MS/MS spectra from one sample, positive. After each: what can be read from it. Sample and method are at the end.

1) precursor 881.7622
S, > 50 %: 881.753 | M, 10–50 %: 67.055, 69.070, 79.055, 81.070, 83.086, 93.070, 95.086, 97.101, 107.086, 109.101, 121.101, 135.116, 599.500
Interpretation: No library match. No formula scored well. Small ions: 121.101 C9H13+, 109.101 C8H13+, 107.086 C8H11+, 95.086 C7H11+, 93.070 C7H9+, 83.086 C6H11+, 81.070 C6H9+, 69.070 C5H9+. Eluted at 1100 s.

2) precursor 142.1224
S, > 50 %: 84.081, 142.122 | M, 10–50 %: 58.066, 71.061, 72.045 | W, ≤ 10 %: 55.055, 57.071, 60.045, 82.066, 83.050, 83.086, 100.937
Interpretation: Peaks explained: 84.081 C5H10N+, 58.066 C3H8N+. Likely formula C8H15NO ([M+H]+, ion C8H16NO+). (p = 0.71). Eluted at 1134 s.

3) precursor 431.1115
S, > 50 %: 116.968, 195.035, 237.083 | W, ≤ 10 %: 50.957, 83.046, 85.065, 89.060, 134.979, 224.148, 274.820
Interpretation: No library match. No formula scored well. Small ions: 89.060 C4H9O2+, 85.065 C5H9O+. Eluted at 1443 s.

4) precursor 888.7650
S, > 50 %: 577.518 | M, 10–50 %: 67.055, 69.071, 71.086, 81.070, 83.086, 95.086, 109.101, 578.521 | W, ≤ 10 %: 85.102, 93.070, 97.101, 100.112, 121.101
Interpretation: Peaks explained: 95.086 C7H11+, 83.086 C6H11+, 81.070 C6H9+. The ion is C55H102NO7+. Eluted at 1082 s.

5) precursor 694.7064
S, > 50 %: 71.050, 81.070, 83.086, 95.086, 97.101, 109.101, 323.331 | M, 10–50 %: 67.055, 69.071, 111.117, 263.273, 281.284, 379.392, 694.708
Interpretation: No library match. Tentative formulas, best first: C45H92NO3+ (score 0.81, explains 85%). Under C45H92NO3+: assigned ions: 323.331 C22H43O+, 109.101 C8H13+, 95.086 C7H11+, 83.086 C6H11+, 81.070 C6H9+, 71.050 C4H7O+. Eluted at 1155 s.

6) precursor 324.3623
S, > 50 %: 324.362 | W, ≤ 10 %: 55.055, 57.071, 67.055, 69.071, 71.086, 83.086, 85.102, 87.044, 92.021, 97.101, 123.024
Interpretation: The ion is C22H46N+. (p = 1.00). Eluted at 1106 s.

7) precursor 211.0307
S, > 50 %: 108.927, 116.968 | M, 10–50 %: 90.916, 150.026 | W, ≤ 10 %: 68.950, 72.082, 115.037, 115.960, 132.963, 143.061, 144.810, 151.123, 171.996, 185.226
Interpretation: Reads as inorganic or metal-containing ion. (p = 0.80). Eluted at 1492 s.

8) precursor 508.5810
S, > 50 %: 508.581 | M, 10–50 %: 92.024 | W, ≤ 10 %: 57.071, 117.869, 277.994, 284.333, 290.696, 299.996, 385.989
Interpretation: Main product ions: 284.333 C19H42N+, 57.071 C4H9+. Tentative composition C35H74N+. Eluted at 1323 s.

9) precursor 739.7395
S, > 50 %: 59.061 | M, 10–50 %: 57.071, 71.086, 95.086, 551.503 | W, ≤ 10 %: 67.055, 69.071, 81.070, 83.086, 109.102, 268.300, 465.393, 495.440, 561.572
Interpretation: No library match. No formula scored well. Small ions: 109.102 C8H13+, 95.086 C7H11+, 83.086 C6H11+, 81.070 C6H9+, 71.086 C5H11+, 69.071 C5H9+, 67.055 C5H7+. Eluted at 1060 s.

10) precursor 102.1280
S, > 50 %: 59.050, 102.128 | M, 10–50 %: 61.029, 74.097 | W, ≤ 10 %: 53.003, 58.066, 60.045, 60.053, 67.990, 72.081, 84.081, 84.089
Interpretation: Fragments: 74.097 C4H12N+, 58.066 C3H8N+. Tentative composition C6H16N+. Eluted at 1016 s.

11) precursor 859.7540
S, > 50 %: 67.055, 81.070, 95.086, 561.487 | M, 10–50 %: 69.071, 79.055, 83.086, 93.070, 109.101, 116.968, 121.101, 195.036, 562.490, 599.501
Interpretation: Tentative composition C54H100NO6+. Eluted at 1083 s.

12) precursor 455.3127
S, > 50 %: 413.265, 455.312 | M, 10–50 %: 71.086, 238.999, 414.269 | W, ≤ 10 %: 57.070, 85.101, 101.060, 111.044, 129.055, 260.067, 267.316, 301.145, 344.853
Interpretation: The ion is C27H44NaO4+. This ion alone may not settle the call. Eluted at 1255 s.

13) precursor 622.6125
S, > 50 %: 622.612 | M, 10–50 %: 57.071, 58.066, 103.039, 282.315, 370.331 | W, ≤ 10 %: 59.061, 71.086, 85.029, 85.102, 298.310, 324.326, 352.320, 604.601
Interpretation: Fragment formulas: 103.039 C4H7O3+, 58.066 C3H8N+, 57.071 C4H9+. Tentative composition C40H80NO3+. (p = 0.90). Eluted at 1079 s.

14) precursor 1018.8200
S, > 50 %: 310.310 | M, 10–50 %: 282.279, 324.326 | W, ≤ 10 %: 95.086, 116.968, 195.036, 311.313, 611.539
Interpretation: Tentative composition C61H113NO8P+. Eluted at 1035 s.

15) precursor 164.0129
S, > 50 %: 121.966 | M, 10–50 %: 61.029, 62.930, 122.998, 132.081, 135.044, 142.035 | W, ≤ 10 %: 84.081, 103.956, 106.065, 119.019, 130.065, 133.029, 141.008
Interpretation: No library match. No formula scored well. Neutral losses: C3H6 to 121.966. Small ions: 61.029 C2H5O2+. Eluted at 1303 s.

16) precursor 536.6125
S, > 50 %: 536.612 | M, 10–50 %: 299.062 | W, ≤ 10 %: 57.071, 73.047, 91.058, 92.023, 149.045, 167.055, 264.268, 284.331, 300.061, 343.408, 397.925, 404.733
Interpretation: Assigned ions: 284.331 C19H42N+, 57.071 C4H9+. Tentative composition C37H78N+. Eluted at 1156 s.

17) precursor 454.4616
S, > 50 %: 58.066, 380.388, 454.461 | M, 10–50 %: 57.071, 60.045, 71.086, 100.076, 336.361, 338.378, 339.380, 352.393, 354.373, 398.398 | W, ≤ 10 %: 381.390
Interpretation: Fragments: 354.373 C23H48NO+, 338.378 C23H48N+, 100.076 C5H10NO+, 60.045 C2H6NO+, 58.066 C3H8N+, 57.071 C4H9+. The ion is C29H60NO2+. (p = 0.92). Eluted at 974 s.

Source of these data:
Source: Homo sapiens
Acquired on: Q-Exactive MS
Study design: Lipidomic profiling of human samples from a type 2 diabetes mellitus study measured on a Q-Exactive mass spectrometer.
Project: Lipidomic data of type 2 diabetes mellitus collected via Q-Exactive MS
